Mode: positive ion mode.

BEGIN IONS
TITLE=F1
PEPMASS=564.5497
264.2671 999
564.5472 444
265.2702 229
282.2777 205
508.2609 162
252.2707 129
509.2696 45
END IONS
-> Ranked ion formulas (unconfirmed): C40H70N+ (31% of fragment height). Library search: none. Eluted at 9.1 min.

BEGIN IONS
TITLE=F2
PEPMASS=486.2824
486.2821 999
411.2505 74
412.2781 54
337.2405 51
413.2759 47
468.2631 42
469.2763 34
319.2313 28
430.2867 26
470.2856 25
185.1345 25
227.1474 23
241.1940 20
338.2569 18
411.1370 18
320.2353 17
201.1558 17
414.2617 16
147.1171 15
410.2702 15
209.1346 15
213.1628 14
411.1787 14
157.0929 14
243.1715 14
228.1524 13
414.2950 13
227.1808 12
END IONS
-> Losses from the precursor: C2H5NO2 to 411.2505. Small ions: 147.1171 C11H15+. No confident formula. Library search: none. Eluted at 6.6 min.

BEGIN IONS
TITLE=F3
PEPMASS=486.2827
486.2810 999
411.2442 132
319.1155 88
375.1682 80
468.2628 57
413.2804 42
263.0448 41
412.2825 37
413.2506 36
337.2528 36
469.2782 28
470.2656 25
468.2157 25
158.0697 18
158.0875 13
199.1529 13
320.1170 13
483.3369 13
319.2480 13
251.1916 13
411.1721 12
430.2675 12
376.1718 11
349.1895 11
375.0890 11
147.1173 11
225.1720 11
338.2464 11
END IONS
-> Losses from the precursor: C2H2O3 to 412.2825. Small ions: 147.1173 C11H15+. No confident formula. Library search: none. Eluted at 7.2 min.

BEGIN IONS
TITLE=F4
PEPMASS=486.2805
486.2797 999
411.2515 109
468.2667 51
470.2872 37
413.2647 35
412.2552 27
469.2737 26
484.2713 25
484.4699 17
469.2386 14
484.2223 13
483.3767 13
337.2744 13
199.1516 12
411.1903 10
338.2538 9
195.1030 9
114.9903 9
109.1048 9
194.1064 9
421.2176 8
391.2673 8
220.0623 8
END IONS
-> Losses from the precursor: C2H5NO2 to 411.2515. Ranked ion formulas (unconfirmed): C21H45NO9P+ (70% of fragment height); C23H40N3O8+ (74% of fragment height). The first would be C21H44NO9P as [M+H]+. If C21H45NO9P+: fragment formulas: 468.2667 C21H43NO8P+, 413.2647 C19H42O7P+, 411.2515 C19H40O7P+, 338.2538 C16H36NO6+, 220.0623 C11H10NO4+, 195.1030 C11H15O3+. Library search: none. Eluted at 8.3 min.

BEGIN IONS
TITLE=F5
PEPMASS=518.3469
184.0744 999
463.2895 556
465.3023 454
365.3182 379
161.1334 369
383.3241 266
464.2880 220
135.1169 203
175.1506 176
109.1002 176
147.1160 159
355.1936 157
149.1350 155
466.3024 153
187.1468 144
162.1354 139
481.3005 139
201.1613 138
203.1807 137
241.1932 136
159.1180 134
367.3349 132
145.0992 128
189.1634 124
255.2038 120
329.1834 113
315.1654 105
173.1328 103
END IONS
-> Small ions: 173.1328 C13H17+, 135.1169 C10H15+. No confident formula. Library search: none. Eluted at 5.7 min.

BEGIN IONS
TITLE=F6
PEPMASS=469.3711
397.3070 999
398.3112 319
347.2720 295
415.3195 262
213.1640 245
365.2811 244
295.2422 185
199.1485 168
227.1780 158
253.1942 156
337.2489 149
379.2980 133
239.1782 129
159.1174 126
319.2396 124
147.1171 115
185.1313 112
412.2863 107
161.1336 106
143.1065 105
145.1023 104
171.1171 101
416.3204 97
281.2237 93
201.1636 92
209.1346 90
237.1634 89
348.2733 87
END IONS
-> Small ions: 171.1171 C13H15+, 159.1174 C12H15+, 147.1171 C11H15+. No confident formula. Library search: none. Eluted at 5.6 min.

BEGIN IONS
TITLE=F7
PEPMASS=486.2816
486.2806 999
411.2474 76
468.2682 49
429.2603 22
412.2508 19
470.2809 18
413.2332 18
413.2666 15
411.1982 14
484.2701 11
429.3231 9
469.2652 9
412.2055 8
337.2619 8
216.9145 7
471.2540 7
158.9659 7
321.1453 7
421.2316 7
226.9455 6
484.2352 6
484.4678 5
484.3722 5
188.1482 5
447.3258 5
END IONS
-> Ion formula probably C26H41NNaO6+. Eluted at 8.8 min.
Peak formulas, by exact mass: 486.2806 = precursor | 468.2682 = C26H39NNaO5+ (loss of H2O) | 412.2055 = C22H31NNaO5+ (loss of C4H10O) | 411.2474 = C24H36NaO4+ (loss of C2H5NO2)

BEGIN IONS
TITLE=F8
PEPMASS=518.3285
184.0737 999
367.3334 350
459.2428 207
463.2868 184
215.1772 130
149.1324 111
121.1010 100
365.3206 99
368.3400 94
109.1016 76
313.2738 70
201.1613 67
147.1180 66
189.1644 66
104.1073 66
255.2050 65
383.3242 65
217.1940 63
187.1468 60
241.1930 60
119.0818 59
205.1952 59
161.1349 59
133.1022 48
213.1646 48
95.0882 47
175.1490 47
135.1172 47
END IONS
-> Ion formula C26H49NO7P+; adduct and structure open. A better scan would help confirm this. Eluted at 6.0 min.
Peak formulas, by exact mass: 313.2738 = C19H37O3+ | 241.1930 = C18H25+ | 217.1940 = C16H25+ | 215.1772 = C16H23+ | 213.1646 = C16H21+ | 205.1952 = C15H25+ | 189.1644 = C14H21+ | 187.1468 = C14H19+ | 175.1490 = C13H19+ | 149.1324 = C11H17+ | 147.1180 = C11H15+ | 135.1172 = C10H15+ | 133.1022 = C10H13+ | 121.1010 = C9H13+ | 109.1016 = C8H13+ | 104.1073 = C5H14NO+

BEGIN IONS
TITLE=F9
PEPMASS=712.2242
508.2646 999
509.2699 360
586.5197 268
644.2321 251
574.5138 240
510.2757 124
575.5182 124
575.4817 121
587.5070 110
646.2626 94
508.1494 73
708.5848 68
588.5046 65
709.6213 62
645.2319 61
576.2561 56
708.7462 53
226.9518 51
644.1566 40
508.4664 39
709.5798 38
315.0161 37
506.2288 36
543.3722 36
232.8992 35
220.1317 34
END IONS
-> Ranked ion formulas (unconfirmed): C35H38NO15+ (47% of fragment height). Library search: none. Eluted at 9.6 min.

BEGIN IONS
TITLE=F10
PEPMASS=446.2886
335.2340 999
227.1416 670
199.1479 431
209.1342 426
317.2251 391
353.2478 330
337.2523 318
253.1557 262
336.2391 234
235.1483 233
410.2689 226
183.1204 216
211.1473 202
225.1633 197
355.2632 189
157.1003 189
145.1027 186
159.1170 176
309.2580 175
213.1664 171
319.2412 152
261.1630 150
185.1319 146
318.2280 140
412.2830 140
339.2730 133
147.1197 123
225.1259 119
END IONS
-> Tentatively 7-oxo-glycodeoxycholate, CC(CCC(=O)NCC(=O)O)C1CCC2C3C(=O)CC4CC(O)CCC4(C)C3CC(O)C12C or a related isomer (C26H41NO6, [M+H-H2O]+). Class: Steroids and steroid derivatives. Eluted at 5.8 min.
Possible structures for C26H41NO6 [M+H-H2O]+ (probability): 7-oxo-glycodeoxycholate, CC(CCC(=O)NCC(=O)O)C1CCC2C3C(=O)CC4CC(O)CCC4(C)C3CC(O)C12C: 0.32 | not listed: 0.68
Peak formulas, by exact mass: 410.2689 = C26H36NO3+ (loss of 2 H2O) | 355.2632 = C24H35O2+ (loss of C2H5NO3) | 353.2478 = C24H33O2+ (loss of C2H7NO3) | 337.2523 = C24H33O+ (loss of C2H7NO4) | 335.2340 = C24H31O+ (loss of C2H9NO4) | 319.2412 = C24H31+ (loss of C2H9NO5) | 317.2251 = C24H29+ (loss of C2H11NO5) | 309.2580 = C23H33+ (loss of C3H7NO5) | 235.1483 = C18H19+ | 227.1416 = C16H19O+ | 225.1633 = C17H21+ | 225.1259 = C16H17O+ | 211.1473 = C16H19+ | 209.1342 = C16H17+ | 199.1479 = C15H19+ | 185.1319 = C14H17+ | 159.1170 = C12H15+ | 157.1003 = C12H13+

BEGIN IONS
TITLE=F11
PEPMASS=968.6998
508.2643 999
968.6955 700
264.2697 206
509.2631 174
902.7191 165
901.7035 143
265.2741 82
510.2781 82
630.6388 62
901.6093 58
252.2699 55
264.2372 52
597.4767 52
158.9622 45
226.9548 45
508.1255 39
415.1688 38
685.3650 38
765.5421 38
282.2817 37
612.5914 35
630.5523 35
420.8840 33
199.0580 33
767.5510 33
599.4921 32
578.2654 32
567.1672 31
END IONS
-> Ion formula probably C52H99NNaO13+. Eluted at 10.1 min.

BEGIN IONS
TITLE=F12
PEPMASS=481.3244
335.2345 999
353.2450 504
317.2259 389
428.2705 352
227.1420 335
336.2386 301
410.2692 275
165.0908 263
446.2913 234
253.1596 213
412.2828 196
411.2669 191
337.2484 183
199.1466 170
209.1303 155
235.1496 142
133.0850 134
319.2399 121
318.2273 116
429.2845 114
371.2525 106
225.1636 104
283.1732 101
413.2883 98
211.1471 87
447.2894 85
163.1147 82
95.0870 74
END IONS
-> Tentatively 7-oxo-glycodeoxycholate, CC(CCC(=O)NCC(=O)O)C1CCC2C3C(=O)CC4CC(O)CCC4(C)C3CC(O)C12C or a related isomer (C26H41NO6, [M+NH4]+). Eluted at 6.9 min.
Possible structures for C26H41NO6 [M+NH4]+ (probability): 7-oxo-glycodeoxycholate, CC(CCC(=O)NCC(=O)O)C1CCC2C3C(=O)CC4CC(O)CCC4(C)C3CC(O)C12C: 0.36 | not listed: 0.64
Peak formulas, by exact mass: 446.2913 = C26H40NO5+ (loss of H2O + NH3) | 411.2669 = C25H35N2O3+ (loss of CH10O3) | 410.2692 = C26H36NO3+ (loss of H9NO3) | 371.2525 = C19H35N2O5+ (loss of C7H10O) | 337.2484 = C19H33N2O3+ (loss of C7H12O3) | 317.2259 = C24H29+ (loss of C2H16N2O6) | 253.1596 = C18H21O+ | 235.1496 = C18H19+ | 227.1420 = C16H19O+ | 225.1636 = C17H21+ | 211.1471 = C16H19+ | 199.1466 = C15H19+ | 165.0908 = C10H13O2+ | 95.0870 = C7H11+

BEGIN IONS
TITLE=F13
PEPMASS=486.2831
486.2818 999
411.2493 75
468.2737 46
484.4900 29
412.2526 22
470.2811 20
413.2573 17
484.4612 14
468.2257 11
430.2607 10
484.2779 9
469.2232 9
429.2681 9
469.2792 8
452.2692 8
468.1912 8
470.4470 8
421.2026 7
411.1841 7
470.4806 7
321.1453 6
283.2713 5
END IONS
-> Losses from the precursor: H2O to 468.2737, C2H5NO2 to 411.2493. No confident formula. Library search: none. Eluted at 9.9 min.

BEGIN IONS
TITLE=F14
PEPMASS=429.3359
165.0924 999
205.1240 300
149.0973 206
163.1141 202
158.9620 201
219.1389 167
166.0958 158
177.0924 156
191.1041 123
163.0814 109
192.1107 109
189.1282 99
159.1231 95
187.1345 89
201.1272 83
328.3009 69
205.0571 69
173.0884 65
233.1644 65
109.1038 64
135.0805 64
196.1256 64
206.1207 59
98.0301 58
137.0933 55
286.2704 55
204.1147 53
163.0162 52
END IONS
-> Ion formula probably C28H45O3+. Eluted at 8.9 min.
Peak formulas, by exact mass: 219.1389 = C14H19O2+ | 205.1240 = C13H17O2+ | 201.1272 = C14H17O+ | 189.1282 = C13H17O+ | 187.1345 = C10H19O3+ | 177.0924 = C11H13O2+ | 165.0924 = C10H13O2+ | 149.0973 = C10H13O+ | 135.0805 = C9H11O+

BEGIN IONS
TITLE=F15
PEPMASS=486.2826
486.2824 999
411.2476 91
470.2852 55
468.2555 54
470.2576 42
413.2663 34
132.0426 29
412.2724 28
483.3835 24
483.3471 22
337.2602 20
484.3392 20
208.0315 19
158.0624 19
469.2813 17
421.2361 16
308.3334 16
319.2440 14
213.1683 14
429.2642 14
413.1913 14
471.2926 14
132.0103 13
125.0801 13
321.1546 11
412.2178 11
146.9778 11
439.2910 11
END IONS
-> C26H41NNaO6+; most likely C26H41NO6 as [M+Na]+. No structure assigned. Class: Steroids and steroid derivatives. Another ion of the same compound would help confirm this. Eluted at 7.8 min.
Peak formulas, by exact mass: 486.2824 = precursor | 413.1913 = C22H30NaO6+ (loss of C4H11N) | 412.2724 = C22H38NO6+ (loss of C4H3Na) | 411.2476 = C24H36NaO4+ (loss of C2H5NO2) | 337.2602 = C17H37O6+ (loss of C9H4NNa) | 319.2440 = C24H31+ (loss of C2H10NNaO6) | 132.0426 = C6H7NNaO+

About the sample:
Source given for the study: animalia
Acquired on: maXis
Preparation in this study: Bile extracts, positive mode LC-MS/MS on a Bruker maXis instrument.
Sample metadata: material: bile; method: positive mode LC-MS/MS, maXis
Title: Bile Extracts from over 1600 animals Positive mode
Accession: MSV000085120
